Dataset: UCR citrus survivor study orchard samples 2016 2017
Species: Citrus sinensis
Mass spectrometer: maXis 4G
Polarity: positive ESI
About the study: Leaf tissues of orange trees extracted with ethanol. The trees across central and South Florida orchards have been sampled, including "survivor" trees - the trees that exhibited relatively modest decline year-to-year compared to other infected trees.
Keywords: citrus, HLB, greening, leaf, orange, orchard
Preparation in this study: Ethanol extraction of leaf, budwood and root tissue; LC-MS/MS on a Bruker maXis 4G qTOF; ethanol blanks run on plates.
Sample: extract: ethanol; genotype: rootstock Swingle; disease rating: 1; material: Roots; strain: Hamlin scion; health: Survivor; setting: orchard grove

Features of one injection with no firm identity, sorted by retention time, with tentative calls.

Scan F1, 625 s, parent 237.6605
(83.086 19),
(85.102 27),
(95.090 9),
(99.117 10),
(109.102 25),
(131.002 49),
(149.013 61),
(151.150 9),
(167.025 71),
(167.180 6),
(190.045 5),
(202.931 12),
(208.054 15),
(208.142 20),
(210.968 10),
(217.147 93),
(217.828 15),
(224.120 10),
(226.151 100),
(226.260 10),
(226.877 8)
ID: No confident formula. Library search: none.

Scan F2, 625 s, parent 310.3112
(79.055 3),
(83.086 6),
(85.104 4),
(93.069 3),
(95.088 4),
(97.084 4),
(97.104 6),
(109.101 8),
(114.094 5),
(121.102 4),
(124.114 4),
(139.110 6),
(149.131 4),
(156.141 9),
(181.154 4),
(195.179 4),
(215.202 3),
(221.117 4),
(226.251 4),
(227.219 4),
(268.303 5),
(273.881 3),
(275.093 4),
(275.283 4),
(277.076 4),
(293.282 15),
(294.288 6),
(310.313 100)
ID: A weak lead: FA 20:1 amide, C20H39NO, [M+H]+.

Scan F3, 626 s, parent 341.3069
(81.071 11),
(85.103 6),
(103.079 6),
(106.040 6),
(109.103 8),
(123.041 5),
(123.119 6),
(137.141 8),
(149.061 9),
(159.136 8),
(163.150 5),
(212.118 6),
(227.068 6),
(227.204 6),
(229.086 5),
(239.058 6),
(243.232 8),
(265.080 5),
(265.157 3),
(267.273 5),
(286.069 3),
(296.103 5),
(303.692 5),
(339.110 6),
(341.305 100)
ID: Composition C21H41O3+; not identified further. A better scan would help confirm this.

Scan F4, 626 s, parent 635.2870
(381.297 2),
(405.210 2),
(431.189 4),
(432.200 2),
(433.204 2),
(445.201 4),
(447.222 4) C22H31N4O6+,
(459.187 2),
(460.227 2) C32H30NO2+,
(461.200 2),
(462.203 2),
(473.204 3),
(474.212 2),
(475.211 4),
(476.221 2),
(487.214 3),
(488.219 3),
(501.234 3) C30H33N2O5+,
(519.244 2) C30H35N2O6+,
(547.242 6),
(548.247 2),
(548.274 2),
(575.265 16) C35H35N4O4+ loss of C2H4O2,
(576.272 7),
(607.257 3) C35H35N4O6+ loss of C2H4,
(607.297 3),
(608.294 3),
(635.287 100) C37H39N4O6+ (precursor)
ID: Ion C37H39N4O6+, likely [M+H]+ of C37H38N4O6; structure open. A better scan would help confirm this. (p = 0.87)

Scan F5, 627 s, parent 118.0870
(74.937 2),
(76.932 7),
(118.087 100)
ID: Ion formula probably C5H12NO2+.

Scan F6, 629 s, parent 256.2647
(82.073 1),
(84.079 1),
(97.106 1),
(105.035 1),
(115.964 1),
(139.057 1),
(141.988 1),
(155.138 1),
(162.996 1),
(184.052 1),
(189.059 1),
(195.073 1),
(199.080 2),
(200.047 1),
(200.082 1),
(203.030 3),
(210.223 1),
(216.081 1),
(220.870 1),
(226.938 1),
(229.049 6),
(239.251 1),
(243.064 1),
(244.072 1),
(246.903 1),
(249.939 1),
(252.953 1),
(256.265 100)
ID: Ion formula probably C16H34NO+. A better scan would help confirm this.

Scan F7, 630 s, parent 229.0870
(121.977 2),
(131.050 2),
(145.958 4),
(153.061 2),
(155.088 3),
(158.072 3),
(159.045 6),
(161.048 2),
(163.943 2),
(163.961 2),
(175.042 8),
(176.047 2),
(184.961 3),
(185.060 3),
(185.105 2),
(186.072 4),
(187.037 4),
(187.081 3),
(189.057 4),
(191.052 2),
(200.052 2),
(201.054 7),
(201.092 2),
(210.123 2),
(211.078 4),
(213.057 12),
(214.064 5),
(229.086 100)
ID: Composition C14H13O3+; not identified further.

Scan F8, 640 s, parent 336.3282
(81.071 14) C6H9+,
(83.093 9),
(109.101 13) C8H13+,
(123.116 12) C9H15+,
(125.137 5),
(135.115 10),
(137.097 4) C9H13O+,
(139.149 6) C10H19+,
(142.126 7),
(156.136 6),
(184.173 8),
(189.169 4),
(198.192 10),
(204.182 4),
(208.264 5),
(210.191 5),
(213.182 5),
(218.122 4),
(222.182 4),
(231.166 4),
(254.253 7),
(266.255 8),
(301.290 10) C22H37+ loss of H2O + NH3,
(315.097 5),
(319.301 50) C22H39O+ loss of NH3,
(320.305 16),
(332.168 4),
(336.329 100) C22H42NO+ (precursor)
ID: Composition C22H42NO+; not identified further. A better scan would help confirm this. (p = 0.96)

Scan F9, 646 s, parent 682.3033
(231.070 1) C6H15O9+,
(245.114 1),
(258.076 1) C14H12NO4+,
(269.080 1) C16H13O4+,
(271.100 1) C9H19O9+,
(286.075 2),
(287.078 2),
(288.096 1),
(300.088 3) C16H14NO5+,
(301.091 1),
(302.104 13) C16H16NO5+,
(303.108 2),
(312.092 1),
(313.145 4) C19H21O4+,
(314.151 1),
(325.147 1) C13H25O9+,
(326.105 2) C18H16NO5+,
(338.106 1),
(354.132 1) C20H20NO5+,
(368.151 6) C21H22NO5+,
(369.153 2),
(370.160 1) C28H20N+,
(381.204 3) C24H29O4+,
(558.190 1),
(598.207 2) C34H32NO9+ loss of C6H12,
(613.232 4),
(614.235 2),
(682.302 100) C40H44NO9+ (precursor)
ID: Ion C40H44NO9+, likely [M+H]+ of C40H43NO9; structure open. A better scan would help confirm this. (p = 0.76).
Ranked candidates for C40H43NO9 [M+H]+: C=CC(C)(C)c1cc2c(O)c3c(c(C(C)(C)C=C)c2oc1=O)OC(C)(C)CC3c1c(OC)cc(O)c2c(=O)c3ccc(OC)c(OC)c3[nH]c12 (0.27); something else (0.73)

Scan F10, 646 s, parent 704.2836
(81.071 7),
(171.106 6),
(190.167 6),
(191.024 7),
(191.119 7),
(245.230 6),
(253.192 7),
(297.233 6),
(305.218 6),
(307.196 6),
(311.114 6) C15H19O7+,
(311.181 8),
(324.085 32),
(380.144 6),
(390.194 6),
(392.196 7) C26H27NNaO+,
(403.189 100),
(404.193 18),
(421.210 10) C28H30NaO2+,
(435.347 6),
(471.998 7),
(563.679 6),
(585.425 7),
(639.628 7),
(683.422 7),
(685.414 10),
(702.324 13),
(704.285 35) C40H43NNaO9+ (precursor)
ID: Ion C40H43NNaO9+, likely [M+Na]+ of C40H43NO9; structure open. This ion alone may not settle the call. (p = 0.78)

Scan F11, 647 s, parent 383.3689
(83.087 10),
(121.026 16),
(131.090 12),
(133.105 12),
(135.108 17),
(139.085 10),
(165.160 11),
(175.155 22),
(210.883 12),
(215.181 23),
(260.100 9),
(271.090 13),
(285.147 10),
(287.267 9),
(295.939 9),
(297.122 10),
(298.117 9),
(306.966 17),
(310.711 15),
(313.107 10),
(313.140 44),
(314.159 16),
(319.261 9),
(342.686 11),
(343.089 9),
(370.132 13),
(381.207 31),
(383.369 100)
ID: By mass alone: 83.087 C6H11+. No confident formula. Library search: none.

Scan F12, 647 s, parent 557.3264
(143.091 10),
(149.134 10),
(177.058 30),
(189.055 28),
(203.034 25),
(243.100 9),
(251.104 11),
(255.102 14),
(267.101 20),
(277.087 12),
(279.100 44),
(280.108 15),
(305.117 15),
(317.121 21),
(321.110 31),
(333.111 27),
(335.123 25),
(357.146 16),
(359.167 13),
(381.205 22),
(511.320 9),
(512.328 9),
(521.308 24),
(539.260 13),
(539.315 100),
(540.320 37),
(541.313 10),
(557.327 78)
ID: Mass differences fit H2O to 539.315, 2 H2O to 521.308. By mass alone: 143.091 C5H11N4O+. Ranked ion formulas (unconfirmed): C31H50NaO5S+ (score 0.10, explains 91%). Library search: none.

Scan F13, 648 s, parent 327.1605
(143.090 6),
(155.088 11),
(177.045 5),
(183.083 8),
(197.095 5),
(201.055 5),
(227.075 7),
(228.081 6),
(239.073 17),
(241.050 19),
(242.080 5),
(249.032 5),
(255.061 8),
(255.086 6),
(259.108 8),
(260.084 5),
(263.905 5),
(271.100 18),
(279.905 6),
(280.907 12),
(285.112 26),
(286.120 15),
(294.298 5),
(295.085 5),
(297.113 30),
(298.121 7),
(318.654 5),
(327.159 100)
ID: Composition C20H23O4+; not identified further. A better scan would help confirm this.

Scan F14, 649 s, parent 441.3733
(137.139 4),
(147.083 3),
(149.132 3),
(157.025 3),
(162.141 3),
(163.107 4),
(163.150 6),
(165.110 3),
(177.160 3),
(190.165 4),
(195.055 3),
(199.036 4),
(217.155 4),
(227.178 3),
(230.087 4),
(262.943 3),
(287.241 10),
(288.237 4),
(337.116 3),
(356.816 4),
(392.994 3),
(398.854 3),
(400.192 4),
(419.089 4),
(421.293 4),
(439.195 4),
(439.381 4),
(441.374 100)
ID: Ion formula probably C30H49O2+.

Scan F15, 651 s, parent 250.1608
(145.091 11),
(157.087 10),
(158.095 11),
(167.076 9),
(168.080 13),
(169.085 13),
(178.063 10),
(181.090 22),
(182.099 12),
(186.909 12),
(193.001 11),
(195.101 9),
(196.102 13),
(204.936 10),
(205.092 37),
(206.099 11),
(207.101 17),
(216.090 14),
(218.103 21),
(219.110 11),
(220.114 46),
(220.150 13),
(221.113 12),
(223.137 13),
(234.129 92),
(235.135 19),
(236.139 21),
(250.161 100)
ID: Mass differences fit CH2O to 220.150, C5H8 to 182.099. No confident formula. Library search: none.

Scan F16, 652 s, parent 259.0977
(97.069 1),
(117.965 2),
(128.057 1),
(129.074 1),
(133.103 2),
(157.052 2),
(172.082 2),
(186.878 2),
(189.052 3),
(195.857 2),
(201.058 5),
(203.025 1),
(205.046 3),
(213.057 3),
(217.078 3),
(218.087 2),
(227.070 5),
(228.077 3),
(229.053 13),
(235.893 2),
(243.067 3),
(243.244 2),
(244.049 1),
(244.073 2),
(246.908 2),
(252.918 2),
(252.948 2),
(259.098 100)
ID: Ion formula probably C15H15O4+.

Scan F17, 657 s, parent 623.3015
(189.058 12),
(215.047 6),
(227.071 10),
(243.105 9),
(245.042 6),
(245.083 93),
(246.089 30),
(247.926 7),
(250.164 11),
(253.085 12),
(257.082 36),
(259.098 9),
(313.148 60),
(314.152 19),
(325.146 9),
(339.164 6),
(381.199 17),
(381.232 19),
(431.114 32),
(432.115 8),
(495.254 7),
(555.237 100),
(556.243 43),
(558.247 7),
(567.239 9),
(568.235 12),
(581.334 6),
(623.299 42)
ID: Ion C39H43O7+, likely [M+H]+ of C39H42O7; structure open.

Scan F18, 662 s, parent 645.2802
(103.098 2),
(197.105 2),
(199.133 2) C11H19O3+,
(204.091 2),
(249.159 2),
(265.088 10) C17H13O3+,
(266.092 2),
(268.168 3),
(270.878 2),
(290.304 2),
(337.111 2),
(359.215 2),
(359.257 3),
(362.202 3),
(381.224 2),
(403.145 2),
(403.190 18),
(404.197 4),
(454.765 2),
(497.135 2),
(524.104 2),
(573.198 2),
(578.065 2),
(642.425 7),
(642.477 2),
(642.918 3),
(643.599 2),
(645.282 100) C39H42NaO7+ (precursor)
ID: Ion C39H42NaO7+, likely [M+Na]+ of C39H42O7; structure open. This ion alone may not settle the call. (p = 0.70)

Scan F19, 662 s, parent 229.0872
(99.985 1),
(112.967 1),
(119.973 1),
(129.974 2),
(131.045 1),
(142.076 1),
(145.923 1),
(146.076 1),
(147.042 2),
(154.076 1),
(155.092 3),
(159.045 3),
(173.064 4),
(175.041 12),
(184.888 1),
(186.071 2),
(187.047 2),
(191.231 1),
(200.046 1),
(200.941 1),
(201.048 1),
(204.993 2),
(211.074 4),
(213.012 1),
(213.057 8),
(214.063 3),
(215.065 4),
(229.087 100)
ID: Ion formula probably C14H13O3+.
